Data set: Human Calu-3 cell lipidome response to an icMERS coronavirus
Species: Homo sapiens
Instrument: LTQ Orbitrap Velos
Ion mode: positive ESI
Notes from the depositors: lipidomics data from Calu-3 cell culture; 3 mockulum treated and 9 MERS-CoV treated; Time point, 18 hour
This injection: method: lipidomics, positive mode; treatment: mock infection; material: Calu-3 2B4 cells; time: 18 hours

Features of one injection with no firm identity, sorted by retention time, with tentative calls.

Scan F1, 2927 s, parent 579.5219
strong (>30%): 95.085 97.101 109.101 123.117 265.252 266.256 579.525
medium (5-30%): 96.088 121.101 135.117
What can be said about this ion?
Low-mass fragments fit 135.117 C10H15+, 123.117 C9H15+, 121.101 C9H13+, 109.101 C8H13+, 97.101 C7H13+, 95.085 C7H11+. Formula candidates: C39H67N2O+ (score 0.11, explains 67%). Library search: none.

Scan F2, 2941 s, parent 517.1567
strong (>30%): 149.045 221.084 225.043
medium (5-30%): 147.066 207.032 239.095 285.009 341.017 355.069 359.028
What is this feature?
Likely siloxane background ion.

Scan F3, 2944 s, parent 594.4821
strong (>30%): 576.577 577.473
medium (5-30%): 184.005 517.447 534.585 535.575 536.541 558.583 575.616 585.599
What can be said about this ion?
Composition C32H69NO6P+; not identified further. A better scan would help confirm this. Some main peaks are unassigned, so the spectrum may be mixed.

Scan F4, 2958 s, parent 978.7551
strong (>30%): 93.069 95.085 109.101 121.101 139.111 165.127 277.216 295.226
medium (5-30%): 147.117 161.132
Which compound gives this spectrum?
C57H104NO11+; most likely C57H100O11 as [M+NH4]+. No structure assigned. Class: Glycerolipids.
Assigned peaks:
295.226 C18H31O3+
277.216 C18H29O2+
165.127 C11H17O+
161.132 C12H17+
147.117 C11H15+
139.111 C9H15O+
121.101 C9H13+
109.101 C8H13+
95.085 C7H11+
93.069 C7H9+

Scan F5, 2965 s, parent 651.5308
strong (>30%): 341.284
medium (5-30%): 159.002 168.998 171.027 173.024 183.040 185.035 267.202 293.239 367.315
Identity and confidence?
Ion formula probably C43H71O4+.
Assigned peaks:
341.284 C24H37O+

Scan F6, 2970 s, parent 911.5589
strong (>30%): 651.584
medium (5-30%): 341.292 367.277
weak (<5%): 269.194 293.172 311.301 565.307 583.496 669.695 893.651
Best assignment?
C49H84O13P+; most likely C49H83O13P as [M+H]+. No structure assigned. Class: Glycerophospholipids. A better scan would help confirm this.

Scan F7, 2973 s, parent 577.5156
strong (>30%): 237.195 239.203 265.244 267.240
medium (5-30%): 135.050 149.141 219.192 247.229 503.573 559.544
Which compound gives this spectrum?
Ion formula probably C37H69O4+. A better scan would help confirm this.

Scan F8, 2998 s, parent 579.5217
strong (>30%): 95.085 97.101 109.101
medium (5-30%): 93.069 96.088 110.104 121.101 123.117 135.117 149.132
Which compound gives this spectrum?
Low-mass fragments fit 149.132 C11H17+, 135.117 C10H15+, 123.117 C9H15+, 121.101 C9H13+, 109.101 C8H13+, 97.101 C7H13+, 95.085 C7H11+, 93.069 C7H9+. Formula candidates: C39H67N2O+ (score 0.17, explains 71%). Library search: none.

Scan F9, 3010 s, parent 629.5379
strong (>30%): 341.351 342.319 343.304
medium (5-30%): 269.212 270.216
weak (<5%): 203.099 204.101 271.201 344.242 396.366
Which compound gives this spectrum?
Ion formula probably C41H71O4+. The selected precursor is its M+2 isotope peak.

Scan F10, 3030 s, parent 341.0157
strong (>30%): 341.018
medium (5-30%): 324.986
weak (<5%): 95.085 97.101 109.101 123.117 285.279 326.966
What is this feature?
Low-mass fragments fit 95.085 C7H11+. Formula candidates: C10H13O11S+ (score 0.11, explains 73%). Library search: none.

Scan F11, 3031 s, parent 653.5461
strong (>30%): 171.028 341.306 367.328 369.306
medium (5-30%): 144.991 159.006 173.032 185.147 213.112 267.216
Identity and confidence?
Composition C43H73O4+; not identified further. A better scan would help confirm this. Some main peaks are unassigned, so the spectrum may be mixed.

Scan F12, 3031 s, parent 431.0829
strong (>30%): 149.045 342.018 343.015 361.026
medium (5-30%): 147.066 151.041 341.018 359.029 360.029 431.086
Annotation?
Likely metal adduct ion.

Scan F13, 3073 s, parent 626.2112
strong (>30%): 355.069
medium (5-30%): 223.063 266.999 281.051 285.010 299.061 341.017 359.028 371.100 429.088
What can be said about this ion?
No confident formula. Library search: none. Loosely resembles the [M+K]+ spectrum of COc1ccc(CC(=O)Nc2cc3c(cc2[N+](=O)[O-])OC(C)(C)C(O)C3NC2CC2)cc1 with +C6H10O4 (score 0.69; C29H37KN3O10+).

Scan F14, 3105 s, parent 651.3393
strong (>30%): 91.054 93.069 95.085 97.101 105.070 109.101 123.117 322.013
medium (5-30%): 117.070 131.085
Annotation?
Low-mass fragments fit 131.085 C10H11+, 123.117 C9H15+, 117.070 C9H9+, 109.101 C8H13+, 105.070 C8H9+, 97.101 C7H13+, 95.085 C7H11+, 93.069 C7H9+, 91.054 C7H7+. Often a marker: 91.054 (benzyl or tropylium); isomers are possible. Formula candidates: C40H47N2O6+ (score 0.16, explains 94%). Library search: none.

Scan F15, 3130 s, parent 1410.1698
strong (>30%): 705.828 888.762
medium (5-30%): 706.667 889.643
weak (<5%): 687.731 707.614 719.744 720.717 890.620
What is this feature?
Ion formula probably C78H163N4O12P2+. Another ion of the same compound would help confirm this. Some main peaks are unassigned, so the spectrum may be mixed.

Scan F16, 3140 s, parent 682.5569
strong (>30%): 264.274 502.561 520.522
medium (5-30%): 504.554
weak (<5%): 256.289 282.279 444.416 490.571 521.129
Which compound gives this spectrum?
Ion formula probably C40H76NO7+. Some main peaks are unassigned, so the spectrum may be mixed.

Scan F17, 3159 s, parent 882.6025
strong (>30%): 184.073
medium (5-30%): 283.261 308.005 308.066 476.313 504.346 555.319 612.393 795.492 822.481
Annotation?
Ion formula probably C45H89NO13P+. Another ion of the same compound would help confirm this.
Assigned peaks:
504.346 C26H51NO6P+
184.073 C5H15NO4P+

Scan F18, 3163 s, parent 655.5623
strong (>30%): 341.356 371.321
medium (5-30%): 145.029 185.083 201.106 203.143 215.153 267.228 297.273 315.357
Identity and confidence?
Composition C43H75O4+; not identified further. A better scan would help confirm this. Some main peaks are unassigned, so the spectrum may be mixed.

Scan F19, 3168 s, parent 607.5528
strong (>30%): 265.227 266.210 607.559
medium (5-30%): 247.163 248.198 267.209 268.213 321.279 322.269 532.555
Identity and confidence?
Ion formula probably C39H73O4+. The selected precursor is its M+2 isotope peak.

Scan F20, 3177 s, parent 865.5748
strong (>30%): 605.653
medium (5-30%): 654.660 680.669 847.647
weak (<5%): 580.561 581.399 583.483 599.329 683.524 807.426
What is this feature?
Ion formula probably C45H86O13P+. Another ion of the same compound would help confirm this. Some main peaks are unassigned, so the spectrum may be mixed.

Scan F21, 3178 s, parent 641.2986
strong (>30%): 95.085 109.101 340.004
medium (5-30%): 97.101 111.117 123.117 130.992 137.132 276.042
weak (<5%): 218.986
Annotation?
Low-mass fragments fit 137.132 C10H17+, 123.117 C9H15+, 111.117 C8H15+, 109.101 C8H13+, 97.101 C7H13+, 95.085 C7H11+. No confident formula. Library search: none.

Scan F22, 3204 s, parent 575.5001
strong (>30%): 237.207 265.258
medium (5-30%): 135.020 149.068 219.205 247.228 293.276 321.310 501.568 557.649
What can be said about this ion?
Ion formula probably C37H67O4+. A better scan would help confirm this. Some main peaks are unassigned, so the spectrum may be mixed.

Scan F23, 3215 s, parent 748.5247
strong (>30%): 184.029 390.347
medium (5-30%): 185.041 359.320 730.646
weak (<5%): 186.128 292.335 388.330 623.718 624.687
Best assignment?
Composition C43H75NO7P+; not identified further. A better scan would help confirm this.

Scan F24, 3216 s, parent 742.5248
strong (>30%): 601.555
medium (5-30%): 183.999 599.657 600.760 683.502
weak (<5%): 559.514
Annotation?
Ion formula probably C41H75NO8P+. The selected precursor is its M+2 isotope peak.

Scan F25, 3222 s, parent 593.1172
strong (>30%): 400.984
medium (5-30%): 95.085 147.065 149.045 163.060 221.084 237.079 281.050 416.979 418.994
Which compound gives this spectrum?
Low-mass fragments fit 95.085 C7H11+. No confident formula. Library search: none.

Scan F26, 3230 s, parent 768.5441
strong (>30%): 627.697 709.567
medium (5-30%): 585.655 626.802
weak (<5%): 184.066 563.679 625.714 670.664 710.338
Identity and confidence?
Ion formula probably C41H80NNaO8P+. A better scan would help confirm this.

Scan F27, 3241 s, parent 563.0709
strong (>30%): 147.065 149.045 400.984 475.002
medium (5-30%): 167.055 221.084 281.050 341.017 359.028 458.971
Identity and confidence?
Likely siloxane background ion.

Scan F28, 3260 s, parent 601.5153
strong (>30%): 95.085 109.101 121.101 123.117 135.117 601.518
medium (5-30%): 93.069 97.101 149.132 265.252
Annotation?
C39H69O4+; most likely C39H70O5 as [M+H-H2O]+. No structure assigned.
Assigned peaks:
601.518 precursor
265.252 C18H33O+
149.132 C11H17+
135.117 C10H15+
123.117 C9H15+
121.101 C9H13+
109.101 C8H13+
97.101 C7H13+
95.085 C7H11+
93.069 C7H9+

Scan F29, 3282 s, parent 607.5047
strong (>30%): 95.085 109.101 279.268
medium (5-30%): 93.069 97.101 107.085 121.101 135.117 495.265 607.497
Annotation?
Ion formula probably C41H67O3+.
Assigned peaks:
279.268 C19H35O+
135.117 C10H15+
121.101 C9H13+
109.101 C8H13+
107.085 C8H11+
97.101 C7H13+
95.085 C7H11+
93.069 C7H9+

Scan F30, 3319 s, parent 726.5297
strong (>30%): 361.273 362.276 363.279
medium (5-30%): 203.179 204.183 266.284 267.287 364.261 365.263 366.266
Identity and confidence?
Ion formula probably C41H75NO7P+. Class: Glycerophospholipids. The selected precursor is its M+2 isotope peak.

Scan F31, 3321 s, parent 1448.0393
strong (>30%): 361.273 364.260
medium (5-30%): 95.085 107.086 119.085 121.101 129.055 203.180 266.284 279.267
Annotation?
A weak lead: PE O-36:5, C41H74NO7P, [2M+H]+. Another ion of the same compound would help confirm this.
Assigned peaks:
364.260 C18H39NO4P+
361.273 C23H37O3+
279.267 C19H35O+
266.284 C18H36N+
203.180 C15H23+
129.055 C6H9O3+
121.101 C9H13+
119.085 C9H11+
107.086 C8H11+
95.085 C7H11+

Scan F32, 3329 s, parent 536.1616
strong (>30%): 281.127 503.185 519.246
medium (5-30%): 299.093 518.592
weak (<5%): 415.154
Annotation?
Likely siloxane background ion. A better scan would help confirm this.

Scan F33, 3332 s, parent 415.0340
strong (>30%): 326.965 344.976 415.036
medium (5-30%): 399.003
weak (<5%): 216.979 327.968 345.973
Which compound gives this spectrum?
Likely inorganic or metal-containing ion.

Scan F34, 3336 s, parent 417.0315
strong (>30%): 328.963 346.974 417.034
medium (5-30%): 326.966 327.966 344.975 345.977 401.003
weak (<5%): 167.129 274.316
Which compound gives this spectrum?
Likely inorganic or metal-containing ion.
